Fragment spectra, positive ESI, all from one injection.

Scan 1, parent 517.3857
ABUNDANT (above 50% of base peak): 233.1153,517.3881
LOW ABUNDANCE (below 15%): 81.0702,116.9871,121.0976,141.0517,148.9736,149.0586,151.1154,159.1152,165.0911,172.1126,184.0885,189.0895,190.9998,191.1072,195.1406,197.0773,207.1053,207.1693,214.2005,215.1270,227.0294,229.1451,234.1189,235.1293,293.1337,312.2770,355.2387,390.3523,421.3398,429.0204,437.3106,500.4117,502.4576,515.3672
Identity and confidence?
C30H54NaO5+; most likely C30H54O5 as [M+Na]+. No structure assigned. A better scan would help confirm this. Eluted at 519 s.
Peaks:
- m/z 81.0702 C6H9+
- m/z 141.0517 C5H10NaO3+
- m/z 149.0586 C9H9O2+
- m/z 165.0911 C10H13O2+
- m/z 191.1072 C12H15O2+
- m/z 197.0773 C8H14NaO4+
- m/z 215.1270 C11H19O4+
- m/z 233.1153 C12H18NaO3+
- m/z 235.1293 C12H20NaO3+
- m/z 517.3881 precursor

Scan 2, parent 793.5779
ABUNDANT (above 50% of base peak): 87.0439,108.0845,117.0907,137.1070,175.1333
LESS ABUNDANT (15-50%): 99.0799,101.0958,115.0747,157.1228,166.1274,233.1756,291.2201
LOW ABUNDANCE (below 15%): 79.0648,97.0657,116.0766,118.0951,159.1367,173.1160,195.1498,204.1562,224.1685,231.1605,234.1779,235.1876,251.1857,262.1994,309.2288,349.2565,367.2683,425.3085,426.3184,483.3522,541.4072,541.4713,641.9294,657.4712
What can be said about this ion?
Small ions: 137.1070 C8H13N2+, 117.0907 C6H13O2+, 115.0747 C6H11O2+, 101.0958 C6H13O+, 99.0799 C6H11O+, 87.0439 C4H7O2+. Formula: undetermined. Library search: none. Eluted at 522 s.

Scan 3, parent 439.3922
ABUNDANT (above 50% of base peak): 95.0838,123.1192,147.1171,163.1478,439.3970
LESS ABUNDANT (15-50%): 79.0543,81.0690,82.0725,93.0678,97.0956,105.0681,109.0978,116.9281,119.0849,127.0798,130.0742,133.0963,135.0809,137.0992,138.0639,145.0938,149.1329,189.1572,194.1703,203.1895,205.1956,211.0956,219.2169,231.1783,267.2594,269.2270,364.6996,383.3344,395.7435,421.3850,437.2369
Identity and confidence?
Small ions: 163.1478 C12H19+, 147.1171 C11H15+, 119.0849 C9H11+, 79.0543 C6H7+. Formula: undetermined. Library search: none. Eluted at 526 s.

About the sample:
Organism: Homo sapiens
Instrument: maXis
Run details: clinical group: vaginal birth; treatment: antibiotic use within <6 months; material: stool; extract: 90% EtOH
Title: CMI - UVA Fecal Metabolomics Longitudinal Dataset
Keywords: CMI, GNPS, Fecal, Metabolomics
